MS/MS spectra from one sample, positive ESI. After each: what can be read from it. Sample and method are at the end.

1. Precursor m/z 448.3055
major (> 33 %):
74.0970 [C4H12N+], 133.1012
moderate (8–33 %):
60.0451 [C2H6NO+], 81.0704 [C6H9+], 95.0859 [C7H11+], 107.0858 [C8H11+], 109.1014 [C8H13+], 121.1013, 151.0616, 173.1324
What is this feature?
Best ion formula, uncertain: C26H42NO5+. (p = 0.88). Elutes at 510 s.

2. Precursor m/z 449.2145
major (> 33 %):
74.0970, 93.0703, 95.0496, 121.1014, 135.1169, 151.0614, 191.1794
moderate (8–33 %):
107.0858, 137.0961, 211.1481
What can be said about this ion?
Low-mass fragments fit 151.0614 C6H7N4O+, 137.0961 C9H13O+, 107.0858 C8H11+, 95.0496 C6H7O+, 93.0703 C7H9+. Elutes at 527 s.

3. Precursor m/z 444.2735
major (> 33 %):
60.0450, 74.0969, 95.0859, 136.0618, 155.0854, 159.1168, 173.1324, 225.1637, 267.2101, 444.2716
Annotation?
Low-mass fragments fit 155.0854 C12H11+, 95.0859 C7H11+, 74.0969 C4H12N+. Elutes at 511 s.

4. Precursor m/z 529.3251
major (> 33 %):
74.0970 [C4H12N+]
moderate (8–33 %):
57.0706 [C4H9+], 100.1125 [C6H14N+], 136.0618, 379.1876 [C19H27N2O6+]
minor (≤ 8 %):
75.1003, 81.0704, 93.0703, 95.0860 [C7H11+], 171.1167
Annotation?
Best ion formula, uncertain: C30H45N2O6+. This ion alone may not settle the call. (p = 0.63). Elutes at 498 s.

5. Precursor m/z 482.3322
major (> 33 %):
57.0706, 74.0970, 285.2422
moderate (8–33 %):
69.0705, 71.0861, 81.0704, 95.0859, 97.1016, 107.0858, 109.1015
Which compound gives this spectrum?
Low-mass fragments fit 109.1015 C8H13+, 107.0858 C8H11+, 97.1016 C7H13+, 95.0859 C7H11+, 81.0704 C6H9+. Elutes at 518 s.

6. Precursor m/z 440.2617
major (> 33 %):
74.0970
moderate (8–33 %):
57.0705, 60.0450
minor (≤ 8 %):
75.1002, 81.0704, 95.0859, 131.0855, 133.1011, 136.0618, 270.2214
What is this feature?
Low-mass fragments fit 74.0970 C4H12N+. Formula candidates: C27H38NO2S+ (77% of fragment height); C21H39NNaO7+ (77% of fragment height). Elutes at 511 s.

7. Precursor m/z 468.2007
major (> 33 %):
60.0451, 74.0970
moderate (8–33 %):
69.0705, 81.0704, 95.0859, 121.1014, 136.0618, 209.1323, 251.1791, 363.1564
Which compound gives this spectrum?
Low-mass fragments fit 95.0859 C7H11+, 81.0704 C6H9+. Elutes at 506 s.

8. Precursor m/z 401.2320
major (> 33 %):
74.0970, 81.0703 [C6H9+], 95.0859 [C7H11+], 107.0859 [C8H11+], 109.1014 [C8H13+], 136.0619, 161.0960 [C11H13O+], 187.1117 [C13H15O+], 201.1272 [C14H17O+], 283.2052 [C20H27O+]
Identity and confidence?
C24H33O5+; most likely C24H32O5 as [M+H]+. No structure assigned. (p = 0.83). Elutes at 519 s.

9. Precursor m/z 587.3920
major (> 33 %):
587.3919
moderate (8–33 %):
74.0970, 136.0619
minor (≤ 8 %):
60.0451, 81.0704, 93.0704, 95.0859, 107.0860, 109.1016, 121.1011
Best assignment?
Best ion formula, uncertain: C33H56NaO7+. The call may need more than this one scan. Elutes at 497 s.

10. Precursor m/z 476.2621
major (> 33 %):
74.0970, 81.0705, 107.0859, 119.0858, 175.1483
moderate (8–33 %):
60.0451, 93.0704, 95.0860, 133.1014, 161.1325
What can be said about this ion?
Low-mass fragments fit 161.1325 C12H17+, 119.0858 C9H11+, 107.0859 C8H11+, 95.0860 C7H11+, 93.0704 C7H9+. Elutes at 494 s.

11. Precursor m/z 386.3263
major (> 33 %):
74.0970
moderate (8–33 %):
57.0705 [C4H9+], 60.0450, 81.0704 [C6H9+], 93.0704 [C7H9+], 95.0860 [C7H11+], 109.1016 [C8H13+], 121.1015, 136.0619, 253.1951
Which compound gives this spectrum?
Best ion formula, uncertain: C22H44NO4+. (p = 0.60). Elutes at 523 s.

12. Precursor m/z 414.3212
major (> 33 %):
60.0451 [C2H6NO+], 74.0970 [C4H12N+], 81.0704 [C6H9+], 95.0859 [C7H11+]
moderate (8–33 %):
67.0548 [C5H7+], 107.0859 [C8H11+], 109.1014 [C8H13+], 119.0857 [C9H11+], 121.1013, 136.0617
Which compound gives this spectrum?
Best ion formula, uncertain: C23H44NO5+. A better scan would help confirm this. (p = 0.82). Elutes at 506 s.

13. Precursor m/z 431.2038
major (> 33 %):
60.0450, 74.0970, 81.0705 [C6H9+], 93.0702 [C7H9+], 95.0859 [C7H11+], 107.0859 [C8H11+], 121.1013, 136.0618, 346.2169, 413.1922
What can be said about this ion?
Best ion formula, uncertain: C22H32NaO7+. This ion alone may not settle the call. (p = 0.75). Elutes at 529 s.

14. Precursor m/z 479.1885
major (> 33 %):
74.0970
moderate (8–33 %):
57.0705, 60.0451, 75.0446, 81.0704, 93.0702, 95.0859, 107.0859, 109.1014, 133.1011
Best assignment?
Low-mass fragments fit 109.1014 C8H13+, 107.0859 C8H11+, 95.0859 C7H11+, 93.0702 C7H9+, 81.0704 C6H9+, 75.0446 C3H7O2+, 74.0970 C4H12N+. Elutes at 509 s.

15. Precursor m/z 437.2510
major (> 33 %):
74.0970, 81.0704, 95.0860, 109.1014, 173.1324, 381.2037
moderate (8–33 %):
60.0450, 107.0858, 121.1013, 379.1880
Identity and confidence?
Low-mass fragments fit 109.1014 C8H13+, 107.0858 C8H11+, 95.0860 C7H11+, 81.0704 C6H9+. Elutes at 525 s.

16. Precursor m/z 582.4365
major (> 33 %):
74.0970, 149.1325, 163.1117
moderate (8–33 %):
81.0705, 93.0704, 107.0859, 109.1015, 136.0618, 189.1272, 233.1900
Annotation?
Low-mass fragments fit 163.1117 C11H15O+, 149.1325 C11H17+, 109.1015 C8H13+, 107.0859 C8H11+, 93.0704 C7H9+. Elutes at 497 s.

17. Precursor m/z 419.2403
major (> 33 %):
74.0970
moderate (8–33 %):
57.0706 [C4H9+], 81.0705 [C6H9+], 95.0860 [C7H11+], 107.0858 [C8H11+], 109.1015 [C8H13+], 119.0859 [C9H11+], 121.1015, 133.1012, 159.1167
Best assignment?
Best ion formula, uncertain: C22H36NaO6+. This ion alone may not settle the call. (p = 0.54). Elutes at 526 s.

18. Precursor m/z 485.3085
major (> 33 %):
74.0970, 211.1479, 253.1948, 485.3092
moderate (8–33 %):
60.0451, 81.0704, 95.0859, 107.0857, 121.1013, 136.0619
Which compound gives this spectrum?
Low-mass fragments fit 107.0857 C8H11+, 95.0859 C7H11+, 81.0704 C6H9+. Elutes at 497 s.

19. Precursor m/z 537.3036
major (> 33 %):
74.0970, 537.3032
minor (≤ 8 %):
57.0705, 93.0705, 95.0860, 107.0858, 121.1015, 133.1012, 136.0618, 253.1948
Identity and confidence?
Low-mass fragments fit 107.0858 C8H11+, 95.0860 C7H11+, 93.0705 C7H9+. Elutes at 526 s.

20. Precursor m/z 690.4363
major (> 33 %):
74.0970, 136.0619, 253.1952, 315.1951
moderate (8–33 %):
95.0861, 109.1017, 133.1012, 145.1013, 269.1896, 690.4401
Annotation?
Low-mass fragments fit 109.1017 C8H13+, 95.0861 C7H11+. Elutes at 490 s.

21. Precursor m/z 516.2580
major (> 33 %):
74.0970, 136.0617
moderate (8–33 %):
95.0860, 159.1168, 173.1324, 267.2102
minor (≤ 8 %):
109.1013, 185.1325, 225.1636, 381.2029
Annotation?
Low-mass fragments fit 109.1013 C8H13+, 95.0860 C7H11+, 74.0970 C4H12N+. Elutes at 509 s.

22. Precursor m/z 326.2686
major (> 33 %):
60.0451 [C2H6NO+], 69.0705 [C5H9+], 81.0704 [C6H9+], 83.0860 [C6H11+], 95.0859 [C7H11+], 133.1012, 211.1479, 251.1792, 269.1893
moderate (8–33 %):
269.2254
Identity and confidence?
Best ion formula, uncertain: C19H36NO3+. (p = 0.81). Elutes at 516 s.

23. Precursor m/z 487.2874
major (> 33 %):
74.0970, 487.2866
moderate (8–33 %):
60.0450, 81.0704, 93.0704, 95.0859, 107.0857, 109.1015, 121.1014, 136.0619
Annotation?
Low-mass fragments fit 109.1015 C8H13+, 107.0857 C8H11+, 95.0859 C7H11+, 93.0704 C7H9+, 81.0704 C6H9+, 74.0970 C4H12N+. Elutes at 518 s.

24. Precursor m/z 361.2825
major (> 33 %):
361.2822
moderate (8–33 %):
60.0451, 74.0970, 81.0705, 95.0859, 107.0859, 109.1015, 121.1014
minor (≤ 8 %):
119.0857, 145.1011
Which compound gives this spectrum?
Low-mass fragments fit 119.0857 C9H11+, 109.1015 C8H13+, 107.0859 C8H11+, 95.0859 C7H11+, 81.0705 C6H9+. Elutes at 498 s.

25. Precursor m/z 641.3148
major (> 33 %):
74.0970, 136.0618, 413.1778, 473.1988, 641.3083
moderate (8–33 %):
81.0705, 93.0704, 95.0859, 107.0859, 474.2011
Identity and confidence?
Low-mass fragments fit 107.0859 C8H11+, 95.0859 C7H11+, 93.0704 C7H9+, 74.0970 C4H12N+. Elutes at 500 s.

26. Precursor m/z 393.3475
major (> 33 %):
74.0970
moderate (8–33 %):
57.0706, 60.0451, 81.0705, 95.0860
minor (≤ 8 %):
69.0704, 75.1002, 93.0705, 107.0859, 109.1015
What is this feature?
Low-mass fragments fit 109.1015 C8H13+, 95.0860 C7H11+. Elutes at 495 s.

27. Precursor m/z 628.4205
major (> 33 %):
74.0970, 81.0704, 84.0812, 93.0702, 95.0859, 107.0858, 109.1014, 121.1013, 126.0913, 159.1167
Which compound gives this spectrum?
Formula candidates: C37H58NO7+ (96% of fragment height). If C37H58NO7+: peaks explained: 126.0913 C7H12NO+, 109.1014 C8H13+, 107.0858 C8H11+, 95.0859 C7H11+, 93.0702 C7H9+, 84.0812 C5H10N+, 81.0704 C6H9+, 74.0970 C4H12N+. Elutes at 510 s.

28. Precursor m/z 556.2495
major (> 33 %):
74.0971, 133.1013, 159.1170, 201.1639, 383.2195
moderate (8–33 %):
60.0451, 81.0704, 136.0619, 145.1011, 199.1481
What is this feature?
Low-mass fragments fit 81.0704 C6H9+. Elutes at 499 s.

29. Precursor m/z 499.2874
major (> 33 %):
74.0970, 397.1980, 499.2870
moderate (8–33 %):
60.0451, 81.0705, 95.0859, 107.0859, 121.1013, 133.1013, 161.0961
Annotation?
Low-mass fragments fit 107.0859 C8H11+, 95.0859 C7H11+. Elutes at 517 s.

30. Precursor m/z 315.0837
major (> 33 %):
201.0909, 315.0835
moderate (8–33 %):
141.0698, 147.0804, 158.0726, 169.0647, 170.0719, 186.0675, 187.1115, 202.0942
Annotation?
Low-mass fragments fit 141.0698 C11H9+. Formula candidates: C15H16NaO6+ (76% of fragment height). Elutes at 504 s.

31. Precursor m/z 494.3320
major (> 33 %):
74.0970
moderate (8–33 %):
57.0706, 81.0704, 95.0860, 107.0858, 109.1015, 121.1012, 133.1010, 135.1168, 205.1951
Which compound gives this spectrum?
Formula candidates: C24H48NO9+ (79% of fragment height). If C24H48NO9+: peaks explained: 205.1951 C15H25+, 109.1015 C8H13+, 107.0858 C8H11+, 95.0860 C7H11+, 81.0704 C6H9+, 57.0706 C4H9+. Elutes at 517 s.

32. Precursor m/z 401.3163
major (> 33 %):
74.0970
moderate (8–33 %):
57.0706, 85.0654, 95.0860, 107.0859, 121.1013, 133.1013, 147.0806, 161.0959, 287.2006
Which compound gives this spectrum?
Low-mass fragments fit 161.0959 C11H13O+, 107.0859 C8H11+, 95.0860 C7H11+. Elutes at 501 s.

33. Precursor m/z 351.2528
major (> 33 %):
55.0549 [C4H7+], 67.0549 [C5H7+], 69.0705 [C5H9+], 81.0704 [C6H9+], 93.0704 [C7H9+], 95.0860 [C7H11+], 107.0858 [C8H11+], 121.1014, 133.1013, 135.1167
Which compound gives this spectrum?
Tentatively the lipid MG 18:4 (C21H34O4, [M+H]+). (p = 0.66). Elutes at 508 s.

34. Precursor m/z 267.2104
major (> 33 %):
81.0704 [C6H9+], 95.0860 [C7H11+], 155.0855 [C12H11+], 169.1013 [C13H13+], 183.1168 [C14H15+], 197.1323 [C15H17+], 211.1118, 225.1638 [C17H21+], 267.2099 [C20H27+ precursor]
moderate (8–33 %):
211.1469
Identity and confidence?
The ion is C20H27+. (p = 1.00). Elutes at 515 s.

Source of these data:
Source given for the study: environmental samples
Acquired on: Q Exactive HF
Preparation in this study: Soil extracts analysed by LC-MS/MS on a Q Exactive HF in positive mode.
Material: forest soil
Method: positive mode LC-MS/MS, Q Exactive HF
Setting: forest
Title: Tuebingen Forest Soil Meta-Metabolome
MassIVE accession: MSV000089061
